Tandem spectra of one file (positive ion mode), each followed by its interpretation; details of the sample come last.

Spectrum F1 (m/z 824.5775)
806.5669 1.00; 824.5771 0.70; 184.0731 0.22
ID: A weak lead: PC O-38:6;O2, C46H82NO9P, [M+H]+. Observed at 4.6 min.
Fragment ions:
184.0731 C5H15NO4P+
806.5669 C46H81NO8P+ (loss of H2O)
824.5771 C46H83NO9P+ (precursor)

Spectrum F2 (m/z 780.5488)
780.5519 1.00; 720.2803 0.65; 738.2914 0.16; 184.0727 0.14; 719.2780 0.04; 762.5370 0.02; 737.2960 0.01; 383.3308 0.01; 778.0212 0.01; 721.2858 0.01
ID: Best ion formula, uncertain: C44H79NO8P+. Observed at 4.8 min.

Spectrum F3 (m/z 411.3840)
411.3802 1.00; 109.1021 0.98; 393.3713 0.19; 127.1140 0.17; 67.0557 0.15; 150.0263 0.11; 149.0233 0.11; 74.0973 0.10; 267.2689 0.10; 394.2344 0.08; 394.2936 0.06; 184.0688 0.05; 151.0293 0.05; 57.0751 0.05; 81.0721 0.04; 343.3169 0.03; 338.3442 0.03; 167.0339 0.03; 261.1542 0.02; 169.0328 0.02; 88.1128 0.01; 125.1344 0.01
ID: Best ion formula, uncertain: C26H51O3+. This scan alone may not settle the call. Observed at 4.6 min.
Candidates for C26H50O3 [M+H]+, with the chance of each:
6-(oxiran-2-yl)hexyl octadecanoate, CCCCCCCCCCCCCCCCCC(=O)OCCCCCCC1CO1: 7%
5-(6-oxotridecan-5-yloxy)tridecan-6-one, CCCCCCCC(=O)C(CCCC)OC(CCCC)C(=O)CCCCCCC: 3%
none of these: 90%
Fragment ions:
109.1021 C8H13+
267.2689 C18H35O+ (loss of C8H16O2)
393.3713 C26H49O2+ (loss of H2O)
411.3802 C26H51O3+ (precursor)

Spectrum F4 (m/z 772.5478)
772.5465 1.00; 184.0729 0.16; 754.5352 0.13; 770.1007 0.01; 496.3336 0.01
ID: Probably PC 34:3;O, C42H78NO9P, as [M+H]+. Observed at 4.4 min.
Fragment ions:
184.0729 C5H15NO4P+
754.5352 C42H77NO8P+ (loss of H2O)
772.5465 C42H79NO9P+ (precursor)

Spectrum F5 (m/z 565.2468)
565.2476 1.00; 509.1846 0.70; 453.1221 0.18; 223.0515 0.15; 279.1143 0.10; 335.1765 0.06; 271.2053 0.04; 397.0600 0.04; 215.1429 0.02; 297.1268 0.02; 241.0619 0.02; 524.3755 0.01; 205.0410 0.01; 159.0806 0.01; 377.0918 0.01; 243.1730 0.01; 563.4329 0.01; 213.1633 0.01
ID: Best ion formula, uncertain: C29H43O7P2+. Observed at 4.8 min.
Fragment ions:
223.0515 C11H12O3P+
271.2053 C19H27O+
279.1143 C15H20O3P+
397.0600 C17H19O7P2+ (loss of C12H24)
453.1221 C21H27O7P2+ (loss of C8H16)
509.1846 C25H35O7P2+ (loss of C4H8)
565.2476 C29H43O7P2+ (precursor)

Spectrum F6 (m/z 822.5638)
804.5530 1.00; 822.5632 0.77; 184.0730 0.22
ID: Ion C46H81NO9P+, likely [M+H]+ of C46H80NO9P; structure open. Class: Glycerophospholipids. Observed at 4.4 min.
Fragment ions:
184.0730 C5H15NO4P+
804.5530 C46H79NO8P+ (loss of H2O)
822.5632 C46H81NO9P+ (precursor)

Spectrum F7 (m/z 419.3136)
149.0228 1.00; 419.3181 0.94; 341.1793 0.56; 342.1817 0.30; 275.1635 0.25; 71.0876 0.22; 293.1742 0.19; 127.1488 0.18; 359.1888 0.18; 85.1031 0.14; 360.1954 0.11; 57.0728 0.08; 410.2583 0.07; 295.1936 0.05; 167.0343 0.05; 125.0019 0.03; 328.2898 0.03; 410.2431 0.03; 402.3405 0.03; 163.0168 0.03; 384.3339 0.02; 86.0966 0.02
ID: [M+H]+ of C26H42O4; a weak lead is Diisononyl phthalate, CC(C)CCCCCCOC(=O)c1ccccc1C(=O)OCCCCCCC(C)C or something close to it. Observed at 4.9 min.
Candidates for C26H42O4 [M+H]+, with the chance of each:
Diisononyl phthalate, CC(C)CCCCCCOC(=O)c1ccccc1C(=O)OCCCCCCC(C)C: 40%
Bis(3,5,5-trimethylhexyl) phthalate, CC(CCOC(=O)c1ccccc1C(=O)OCCC(C)CC(C)(C)C)CC(C)(C)C: 9%
Dinonyl phthalate, CCCCCCCCCOC(=O)c1ccccc1C(=O)OCCCCCCCCC: 4%
bis(3,4,4-trimethylhexyl) benzene-1,2-dicarboxylate, CCC(C)(C)C(C)CCOC(=O)c1ccccc1C(=O)OCCC(C)C(C)(C)CC: 3%
bis(4,5,5-trimethylhexyl) benzene-1,2-dicarboxylate, CC(CCCOC(=O)c1ccccc1C(=O)OCCCC(C)C(C)(C)C)C(C)(C)C: 3%
none of these: 41%
Fragment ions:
127.1488 C9H19+
149.0228 C8H5O3+
167.0343 C8H7O4+
275.1635 C17H23O3+ (loss of C9H20O)
293.1742 C17H25O4+ (loss of C9H18)
419.3181 C26H43O4+ (precursor)

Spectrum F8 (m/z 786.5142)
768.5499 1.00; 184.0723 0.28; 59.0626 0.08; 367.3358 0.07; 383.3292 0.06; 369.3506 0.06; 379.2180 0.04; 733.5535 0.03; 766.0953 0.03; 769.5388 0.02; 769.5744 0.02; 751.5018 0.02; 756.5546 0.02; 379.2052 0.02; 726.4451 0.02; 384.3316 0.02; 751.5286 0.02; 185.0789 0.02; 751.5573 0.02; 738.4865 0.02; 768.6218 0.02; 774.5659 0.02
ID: Best ion formula, uncertain: C46H68N5O6+. This ion alone may not settle the call. Observed at 4.3 min.

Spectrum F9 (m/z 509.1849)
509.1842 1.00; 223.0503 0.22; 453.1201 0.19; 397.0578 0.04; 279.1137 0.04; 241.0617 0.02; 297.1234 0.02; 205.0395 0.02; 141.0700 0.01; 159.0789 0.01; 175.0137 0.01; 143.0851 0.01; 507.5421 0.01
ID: Reads as metal adduct ion. Observed at 4.8 min.

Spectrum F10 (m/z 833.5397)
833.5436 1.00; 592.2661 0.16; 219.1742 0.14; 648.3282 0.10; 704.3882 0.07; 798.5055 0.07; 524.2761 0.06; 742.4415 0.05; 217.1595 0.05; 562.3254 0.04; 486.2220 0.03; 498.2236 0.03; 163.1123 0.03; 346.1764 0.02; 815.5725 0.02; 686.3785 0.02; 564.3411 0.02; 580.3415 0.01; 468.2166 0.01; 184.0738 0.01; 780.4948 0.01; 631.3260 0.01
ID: Mass differences fit H2O + NH3 to 798.5055. Fragments with one fitting formula: 163.1123 C11H15O+. Observed at 4.6 min.

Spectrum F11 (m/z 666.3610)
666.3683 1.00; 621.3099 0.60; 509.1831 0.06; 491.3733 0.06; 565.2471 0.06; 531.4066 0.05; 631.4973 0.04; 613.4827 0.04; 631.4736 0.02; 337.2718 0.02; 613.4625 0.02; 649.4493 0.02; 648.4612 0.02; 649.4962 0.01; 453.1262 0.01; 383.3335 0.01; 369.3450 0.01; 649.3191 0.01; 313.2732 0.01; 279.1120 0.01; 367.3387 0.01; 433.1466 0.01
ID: Ranked ion formulas (unconfirmed): C38H52NO9+ (score 0.15, explains 56%). Observed at 4.9 min.

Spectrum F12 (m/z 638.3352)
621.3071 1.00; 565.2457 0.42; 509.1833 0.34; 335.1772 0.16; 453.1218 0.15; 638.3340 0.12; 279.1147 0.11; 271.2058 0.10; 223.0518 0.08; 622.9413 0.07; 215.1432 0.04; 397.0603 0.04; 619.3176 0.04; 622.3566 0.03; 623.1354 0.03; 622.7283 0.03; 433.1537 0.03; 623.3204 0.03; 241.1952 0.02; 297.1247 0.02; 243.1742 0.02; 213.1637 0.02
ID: Best ion formula, uncertain: C33H54NO7P2+. Observed at 4.7 min.
Candidates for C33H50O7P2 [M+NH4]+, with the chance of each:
CC(C)(C)c1ccc(OP2OCC3(CO2)COP(=O)(Oc2ccc(C(C)(C)C)cc2C(C)(C)C)OC3)c(C(C)(C)C)c1: 39%
none of these: 61%
Fragment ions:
215.1432 C15H19O+
223.0518 C11H12O3P+
271.2058 C19H27O+
279.1147 C15H20O3P+
397.0603 C17H19O7P2+
453.1218 C21H27O7P2+ (loss of C12H27N)
509.1833 C25H35O7P2+ (loss of C8H19N)
565.2457 C29H43O7P2+ (loss of C4H11N)
621.3071 C33H51O7P2+ (loss of NH3)
638.3340 C33H54NO7P2+ (precursor)

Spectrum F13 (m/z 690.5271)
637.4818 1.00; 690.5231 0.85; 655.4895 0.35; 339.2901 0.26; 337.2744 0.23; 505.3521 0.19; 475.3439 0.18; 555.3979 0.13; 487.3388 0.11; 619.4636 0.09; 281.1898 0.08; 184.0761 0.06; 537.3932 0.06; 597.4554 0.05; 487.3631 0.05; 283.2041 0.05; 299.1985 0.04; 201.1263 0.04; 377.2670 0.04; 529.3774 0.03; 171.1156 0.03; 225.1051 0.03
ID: Mass differences fit H2O + NH3 to 655.4895. Ranked ion formulas (unconfirmed): C41H72NO7+ (score 0.44, explains 91%). Observed at 4.4 min.

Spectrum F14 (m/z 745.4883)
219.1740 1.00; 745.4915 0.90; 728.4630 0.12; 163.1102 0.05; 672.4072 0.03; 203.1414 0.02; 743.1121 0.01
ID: Tentatively CC(C)(C)c1cc(Cn2c(=O)n(Cc3cc(C(C)(C)C)c(O)c(C(C)(C)C)c3)c(=O)n(Cc3cc(C(C)(C)C)c(O)c(C(C)(C)C)c3)c2=O)ccc1O (C44H61N3O6, [M+NH4]+). Class: Benzene and substituted derivatives. Observed at 4.3 min.
Candidates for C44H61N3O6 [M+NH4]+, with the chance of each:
CC(C)(C)c1cc(Cn2c(=O)n(Cc3cc(C(C)(C)C)c(O)c(C(C)(C)C)c3)c(=O)n(Cc3cc(C(C)(C)C)c(O)c(C(C)(C)C)c3)c2=O)ccc1O: 67%
none of these: 33%
Fragment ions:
219.1740 C15H23O+
728.4630 C44H62N3O6+ (loss of NH3)
745.4915 C44H65N4O6+ (precursor)

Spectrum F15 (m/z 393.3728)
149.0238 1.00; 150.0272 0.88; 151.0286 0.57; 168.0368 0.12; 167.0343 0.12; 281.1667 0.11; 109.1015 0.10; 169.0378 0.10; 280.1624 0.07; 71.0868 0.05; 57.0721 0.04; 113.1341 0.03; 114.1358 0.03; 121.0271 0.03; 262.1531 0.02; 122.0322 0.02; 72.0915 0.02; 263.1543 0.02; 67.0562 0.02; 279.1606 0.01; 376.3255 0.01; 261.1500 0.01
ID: Best ion formula, uncertain: C26H49O2+. This ion alone may not settle the call. Some main peaks are unassigned, so the spectrum may be mixed. Observed at 4.7 min.

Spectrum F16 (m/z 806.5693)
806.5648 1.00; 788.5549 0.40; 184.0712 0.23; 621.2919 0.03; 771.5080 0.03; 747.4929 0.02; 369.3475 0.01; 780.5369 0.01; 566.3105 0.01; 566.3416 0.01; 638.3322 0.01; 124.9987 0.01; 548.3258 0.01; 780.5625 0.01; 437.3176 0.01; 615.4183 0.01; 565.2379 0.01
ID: Ion C46H81NO8P+, likely [M+H]+ of C46H80NO8P; structure open. Class: Glycerophospholipids. This scan alone may not settle the call. Observed at 4.7 min.
Fragment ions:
747.4929 C43H72O8P+ (loss of C3H9N)
788.5549 C46H79NO7P+ (loss of H2O)
806.5648 C46H81NO8P+ (precursor)

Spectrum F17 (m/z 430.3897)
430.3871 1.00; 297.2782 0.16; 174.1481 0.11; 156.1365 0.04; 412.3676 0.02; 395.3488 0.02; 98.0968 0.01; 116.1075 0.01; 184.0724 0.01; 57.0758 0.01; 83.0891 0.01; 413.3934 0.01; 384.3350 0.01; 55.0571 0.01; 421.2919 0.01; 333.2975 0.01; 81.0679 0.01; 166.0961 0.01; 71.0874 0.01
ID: Ranked ion formulas (unconfirmed): C25H52NO4+ (score 0.59, explains 48%). If C25H52NO4+: assigned ions: 297.2782 C19H37O2+, 174.1481 C9H20NO2+, 116.1075 C6H14NO+, 98.0968 C6H12N+. Observed at 4.3 min.

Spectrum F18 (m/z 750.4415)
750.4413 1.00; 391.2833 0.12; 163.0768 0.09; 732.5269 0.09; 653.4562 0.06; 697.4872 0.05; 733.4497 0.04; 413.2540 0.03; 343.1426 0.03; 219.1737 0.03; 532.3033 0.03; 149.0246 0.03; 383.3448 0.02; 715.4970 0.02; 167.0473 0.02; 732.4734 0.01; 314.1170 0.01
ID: Tentatively CC(C)(C)c1cc(Cn2c(=O)n(Cc3cc(C(C)(C)C)c(O)c(C(C)(C)C)c3)c(=O)n(Cc3cc(C(C)(C)C)c(O)c(C(C)(C)C)c3)c2=O)ccc1O (C44H61N3O6, [M+Na]+). This ion alone may not settle the call. Observed at 4.3 min.
Fragment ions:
167.0473 C10H8NaO+
219.1737 C15H23O+
383.3448 C26H43N2+
750.4413 C44H61N3NaO6+ (precursor)

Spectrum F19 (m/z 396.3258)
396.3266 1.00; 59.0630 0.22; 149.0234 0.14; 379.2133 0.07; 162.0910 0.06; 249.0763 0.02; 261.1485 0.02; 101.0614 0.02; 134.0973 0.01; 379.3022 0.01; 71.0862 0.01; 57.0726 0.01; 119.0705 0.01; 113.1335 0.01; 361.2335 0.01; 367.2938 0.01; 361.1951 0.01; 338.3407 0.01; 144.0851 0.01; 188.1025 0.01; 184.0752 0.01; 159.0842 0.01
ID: Fragments with one fitting formula: 134.0973 C9H12N+, 71.0862 C5H11+. Observed at 4.5 min.

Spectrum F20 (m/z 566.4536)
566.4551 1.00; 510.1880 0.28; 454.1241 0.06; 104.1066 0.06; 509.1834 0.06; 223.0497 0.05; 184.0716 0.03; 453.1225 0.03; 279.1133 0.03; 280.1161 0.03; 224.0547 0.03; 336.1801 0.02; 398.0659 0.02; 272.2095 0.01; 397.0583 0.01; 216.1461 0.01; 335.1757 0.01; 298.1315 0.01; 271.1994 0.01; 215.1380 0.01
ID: Best ion formula, uncertain: C30H65NO6P+. Observed at 4.7 min.

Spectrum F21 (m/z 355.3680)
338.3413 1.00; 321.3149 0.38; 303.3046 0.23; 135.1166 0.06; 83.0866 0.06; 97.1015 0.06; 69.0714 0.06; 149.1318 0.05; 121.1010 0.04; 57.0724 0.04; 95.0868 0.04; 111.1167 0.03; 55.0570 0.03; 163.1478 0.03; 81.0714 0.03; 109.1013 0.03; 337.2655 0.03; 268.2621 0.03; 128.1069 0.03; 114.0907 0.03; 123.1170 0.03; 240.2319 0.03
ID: Best ion formula, uncertain: C22H47N2O+. Observed at 4.6 min.
Fragment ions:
83.0866 C6H11+
97.1015 C7H13+
121.1010 C9H13+
135.1166 C10H15+
149.1318 C11H17+
338.3413 C22H44NO+ (loss of NH3)

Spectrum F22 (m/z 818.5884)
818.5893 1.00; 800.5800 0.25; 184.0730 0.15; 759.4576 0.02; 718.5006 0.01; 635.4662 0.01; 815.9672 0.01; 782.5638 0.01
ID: Ion C44H85NO10P+, likely [M+H]+ of C44H84NO10P; structure open. This scan alone may not settle the call. Observed at 4.3 min.
Fragment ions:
184.0730 C5H15NO4P+
635.4662 C34H68O8P+ (loss of C10H17NO2)
718.5006 C38H73NO9P+ (loss of C6H12O)
800.5800 C44H83NO9P+ (loss of H2O)
818.5893 C44H85NO10P+ (precursor)

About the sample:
Organism: Rattus norvegicus
Treatment: caloric restriction 40%
Genotype: low capacity runner
Material: plasma
Feeding state: Fed
Method: reversed phase LC-QTOF
Time: 52 weeks of diet
Title: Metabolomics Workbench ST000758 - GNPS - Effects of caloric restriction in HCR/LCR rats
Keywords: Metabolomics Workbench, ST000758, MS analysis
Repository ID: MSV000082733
